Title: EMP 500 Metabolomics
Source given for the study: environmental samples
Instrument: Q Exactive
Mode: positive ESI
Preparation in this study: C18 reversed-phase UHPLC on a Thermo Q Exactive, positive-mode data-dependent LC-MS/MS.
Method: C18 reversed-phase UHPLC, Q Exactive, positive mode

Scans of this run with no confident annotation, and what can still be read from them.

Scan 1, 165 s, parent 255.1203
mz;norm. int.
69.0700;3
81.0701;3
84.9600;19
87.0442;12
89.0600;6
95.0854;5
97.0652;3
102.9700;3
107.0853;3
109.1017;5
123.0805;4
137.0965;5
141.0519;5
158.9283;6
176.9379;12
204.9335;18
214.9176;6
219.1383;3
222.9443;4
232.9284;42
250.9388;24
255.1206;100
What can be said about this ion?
Likely inorganic or metal-containing ion.

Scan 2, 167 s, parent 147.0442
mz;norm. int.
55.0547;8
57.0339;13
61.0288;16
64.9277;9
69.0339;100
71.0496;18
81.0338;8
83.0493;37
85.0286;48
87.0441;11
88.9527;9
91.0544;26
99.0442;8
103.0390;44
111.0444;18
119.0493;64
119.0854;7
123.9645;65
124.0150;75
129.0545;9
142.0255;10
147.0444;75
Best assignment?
Composition C9H7O2+; not identified further. This scan alone may not settle the call.

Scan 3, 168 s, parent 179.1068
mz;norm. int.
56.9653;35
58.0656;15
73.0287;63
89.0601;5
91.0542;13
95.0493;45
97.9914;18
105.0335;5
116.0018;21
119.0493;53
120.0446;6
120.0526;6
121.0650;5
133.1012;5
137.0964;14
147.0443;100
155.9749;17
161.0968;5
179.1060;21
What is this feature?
Composition C11H15O2+; not identified further.

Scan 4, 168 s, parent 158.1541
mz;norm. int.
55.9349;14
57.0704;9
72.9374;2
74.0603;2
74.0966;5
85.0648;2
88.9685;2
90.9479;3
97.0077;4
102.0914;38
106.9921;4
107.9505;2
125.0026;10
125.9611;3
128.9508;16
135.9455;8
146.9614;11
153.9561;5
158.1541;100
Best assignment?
Likely formula C9H19NO ([M+H]+, ion C9H20NO+).

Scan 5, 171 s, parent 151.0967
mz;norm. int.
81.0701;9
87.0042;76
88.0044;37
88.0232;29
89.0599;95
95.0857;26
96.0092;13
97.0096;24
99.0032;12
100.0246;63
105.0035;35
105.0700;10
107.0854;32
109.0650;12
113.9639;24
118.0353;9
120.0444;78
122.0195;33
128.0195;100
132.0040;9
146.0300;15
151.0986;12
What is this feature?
Composition C6H15O4+; not identified further. Some main peaks are unassigned, so the spectrum may be mixed.

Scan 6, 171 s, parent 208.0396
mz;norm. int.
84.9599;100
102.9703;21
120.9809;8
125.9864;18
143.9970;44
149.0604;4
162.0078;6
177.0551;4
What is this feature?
Likely calcium adduct ion: CaC7H10N3O2+.

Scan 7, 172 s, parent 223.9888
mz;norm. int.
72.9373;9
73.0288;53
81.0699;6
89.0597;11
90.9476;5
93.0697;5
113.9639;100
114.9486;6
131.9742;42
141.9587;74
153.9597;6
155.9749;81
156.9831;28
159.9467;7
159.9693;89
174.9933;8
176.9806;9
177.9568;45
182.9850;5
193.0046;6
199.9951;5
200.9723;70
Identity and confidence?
Likely inorganic or metal-containing ion.

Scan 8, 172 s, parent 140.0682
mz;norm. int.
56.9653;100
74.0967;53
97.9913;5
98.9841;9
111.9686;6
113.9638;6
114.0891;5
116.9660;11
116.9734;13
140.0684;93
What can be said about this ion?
Best ion formula, uncertain: C5H11NNaO2+. The call may need more than this one scan. Some main peaks are unassigned, so the spectrum may be mixed.

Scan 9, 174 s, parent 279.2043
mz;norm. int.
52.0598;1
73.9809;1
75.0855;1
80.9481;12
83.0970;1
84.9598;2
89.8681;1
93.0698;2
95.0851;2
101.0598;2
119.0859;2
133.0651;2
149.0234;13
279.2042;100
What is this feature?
By mass alone: 101.0598 C5H9O2+, 95.0851 C7H11+.

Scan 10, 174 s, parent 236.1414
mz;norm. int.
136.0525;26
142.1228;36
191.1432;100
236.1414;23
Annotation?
Best ion formula, uncertain: C11H23ClNO2+. This scan alone may not settle the call.
Candidates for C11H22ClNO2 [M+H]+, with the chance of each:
- 12% CC1(C)CC(O)CC(C)(C)N1OCCCl (in silico)
- 88% something else
Peaks:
- 236.1414 = C11H23ClNO2+ precursor
- 142.1228 = C8H16NO+ loss of C3H7ClO
- 136.0525 = C5H11ClNO+

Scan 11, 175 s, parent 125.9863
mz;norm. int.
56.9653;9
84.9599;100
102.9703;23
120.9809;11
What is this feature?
Likely calcium adduct ion: CaC3H4NO2+.

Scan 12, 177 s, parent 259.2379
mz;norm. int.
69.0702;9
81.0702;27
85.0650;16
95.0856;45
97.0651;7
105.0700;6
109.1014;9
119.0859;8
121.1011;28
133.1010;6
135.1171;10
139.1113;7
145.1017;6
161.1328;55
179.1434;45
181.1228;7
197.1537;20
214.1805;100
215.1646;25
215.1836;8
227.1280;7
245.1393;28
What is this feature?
Losses from the precursor: C2H7N to 214.1805. By mass alone: 109.1014 C8H13+, 95.0856 C7H11+, 85.0650 C5H9O+, 81.0702 C6H9+, 69.0702 C5H9+.

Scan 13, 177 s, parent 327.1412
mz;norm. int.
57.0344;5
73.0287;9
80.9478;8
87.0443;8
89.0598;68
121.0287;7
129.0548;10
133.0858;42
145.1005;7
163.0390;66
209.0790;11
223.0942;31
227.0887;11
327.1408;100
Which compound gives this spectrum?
Likely formula C14H24O7 ([M+Na]+, ion C14H24NaO7+). This scan alone may not settle the call.
Candidates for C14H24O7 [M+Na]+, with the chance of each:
- 21% CCOC(=O)CC(C)OC(=O)CC(C)OC(=O)CC(C)O
- 3% 6-[4-(4-hydroxybutanoyloxy)butanoyloxy]hexanoic acid, O=C(O)CCCCCOC(=O)CCCOC(=O)CCCO
- 76% something else
Peaks:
- 327.1408 = C14H24NaO7+ precursor
- 227.0887 = C9H16NaO5+
- 223.0942 = C10H16NaO4+
- 209.0790 = C9H14NaO4+
- 163.0390 = C9H7O3+
- 145.1005 = C11H13+
- 133.0858 = C6H13O3+
- 129.0548 = C6H9O3+
- 121.0287 = C7H5O2+
- 89.0598 = C4H9O2+
- 87.0443 = C4H7O2+
- 73.0287 = C3H5O2+
- 57.0344 = C3H5O+

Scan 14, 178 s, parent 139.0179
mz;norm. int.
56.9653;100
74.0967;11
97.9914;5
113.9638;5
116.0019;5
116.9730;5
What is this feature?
Likely inorganic or metal-containing ion.

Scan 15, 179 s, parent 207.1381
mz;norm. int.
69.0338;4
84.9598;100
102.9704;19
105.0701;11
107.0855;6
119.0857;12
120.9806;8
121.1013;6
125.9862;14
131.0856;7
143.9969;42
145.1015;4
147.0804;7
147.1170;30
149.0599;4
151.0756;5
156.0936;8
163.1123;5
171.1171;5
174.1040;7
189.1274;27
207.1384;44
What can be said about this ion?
Likely formula C13H18O2 ([M+H]+, ion C13H19O2+). Some main peaks are unassigned, so the spectrum may be mixed.

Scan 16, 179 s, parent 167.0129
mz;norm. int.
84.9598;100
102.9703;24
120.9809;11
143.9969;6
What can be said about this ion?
Likely inorganic or metal-containing ion.

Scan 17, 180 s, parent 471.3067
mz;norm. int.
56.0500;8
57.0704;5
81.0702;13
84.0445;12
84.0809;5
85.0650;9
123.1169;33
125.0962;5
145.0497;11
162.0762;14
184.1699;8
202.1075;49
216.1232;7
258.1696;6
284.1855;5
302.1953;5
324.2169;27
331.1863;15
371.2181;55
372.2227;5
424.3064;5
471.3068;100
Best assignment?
Best ion formula, uncertain: C24H43N2O7+.
Peaks:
- 471.3068 = C24H43N2O7+ precursor
- 371.2181 = C18H31N2O6+
- 331.1863 = C15H27N2O6+
- 324.2169 = C18H30NO4+
- 302.1953 = C15H28NO5+
- 284.1855 = C15H26NO4+
- 258.1696 = C13H24NO4+
- 216.1232 = C10H18NO4+
- 202.1075 = C9H16NO4+
- 184.1699 = C11H22NO+
- 162.0762 = C6H12NO4+
- 145.0497 = C6H9O4+
- 125.0962 = C8H13O+
- 123.1169 = C9H15+
- 85.0650 = C5H9O+
- 84.0809 = C5H10N+
- 84.0445 = C4H6NO+
- 81.0702 = C6H9+
- 57.0704 = C4H9+
- 56.0500 = C3H6N+

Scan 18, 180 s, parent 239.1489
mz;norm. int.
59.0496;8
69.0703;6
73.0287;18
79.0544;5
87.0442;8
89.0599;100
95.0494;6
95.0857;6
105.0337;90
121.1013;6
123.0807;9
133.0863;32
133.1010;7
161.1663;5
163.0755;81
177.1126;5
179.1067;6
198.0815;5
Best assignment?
Likely pentaethylene glycol, OCCOCCOCCOCCOCCO or a close isomer (C10H22O6, [M+H]+). Likely class: Organooxygen compounds.
Candidates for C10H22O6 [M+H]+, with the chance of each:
- 42% pentaethylene glycol, OCCOCCOCCOCCOCCO
- 58% something else
Peaks:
- 177.1126 = C8H17O4+ loss of C2H6O2
- 133.0863 = C6H13O3+
- 123.0807 = C8H11O+
- 121.1013 = C9H13+
- 105.0337 = C7H5O+
- 95.0857 = C7H11+
- 95.0494 = C6H7O+
- 89.0599 = C4H9O2+
- 87.0442 = C4H7O2+
- 79.0544 = C6H7+
- 73.0287 = C3H5O2+
- 69.0703 = C5H9+
- 59.0496 = C3H7O+

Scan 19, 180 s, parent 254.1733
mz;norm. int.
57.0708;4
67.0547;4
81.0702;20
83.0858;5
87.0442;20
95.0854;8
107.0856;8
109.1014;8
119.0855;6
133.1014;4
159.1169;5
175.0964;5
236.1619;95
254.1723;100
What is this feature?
Best ion formula, uncertain: C12H25NNaO3+.
Peaks:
- 254.1723 = C12H25NNaO3+ precursor
- 236.1619 = C12H23NNaO2+ loss of H2O
- 159.1169 = C12H15+ loss of H10NNaO3
- 133.1014 = C10H13+
- 119.0855 = C9H11+
- 109.1014 = C8H13+
- 107.0856 = C8H11+
- 95.0854 = C7H11+
- 87.0442 = C4H7O2+
- 83.0858 = C6H11+
- 81.0702 = C6H9+
- 67.0547 = C5H7+
- 57.0708 = C4H9+

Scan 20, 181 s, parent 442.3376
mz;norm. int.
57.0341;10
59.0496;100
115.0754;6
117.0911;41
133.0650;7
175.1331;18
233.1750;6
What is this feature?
Likely PPG (7), CC(O)COC(C)COC(C)COC(C)COC(C)COC(C)COC(C)CO (C21H44O8, [M+NH4]+). Likely class: Organooxygen compounds.
Candidates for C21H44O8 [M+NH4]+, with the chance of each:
- 75% PPG (7), CC(O)COC(C)COC(C)COC(C)COC(C)COC(C)COC(C)CO
- 3% CC(O)COCC(C)OCC(C)OCC(C)OCC(C)OCC(C)OCC(C)O
- 22% something else
Peaks:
- 233.1750 = C12H25O4+
- 175.1331 = C9H19O3+
- 133.0650 = C9H9O+
- 117.0911 = C6H13O2+
- 115.0754 = C6H11O2+
- 59.0496 = C3H7O+
- 57.0341 = C3H5O+

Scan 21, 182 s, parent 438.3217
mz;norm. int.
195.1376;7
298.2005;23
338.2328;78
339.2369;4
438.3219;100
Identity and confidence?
Formula candidates: C25H44NO5+ 0.89. If C25H44NO5+: fragments: 338.2328 C19H32NO4+, 298.2005 C16H28NO4+, 195.1376 C12H19O2+.

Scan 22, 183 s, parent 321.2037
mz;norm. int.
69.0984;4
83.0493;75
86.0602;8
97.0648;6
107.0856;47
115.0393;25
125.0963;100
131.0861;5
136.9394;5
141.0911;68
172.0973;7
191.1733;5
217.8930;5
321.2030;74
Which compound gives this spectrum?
Best ion formula, uncertain: C17H30NaO4+. Another ion of the same compound would help confirm this.
Peaks:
- 321.2030 = C17H30NaO4+ precursor
- 141.0911 = C8H13O2+
- 131.0861 = C10H11+
- 125.0963 = C8H13O+
- 115.0393 = C5H7O3+
- 107.0856 = C8H11+
- 97.0648 = C6H9O+
- 83.0493 = C5H7O+
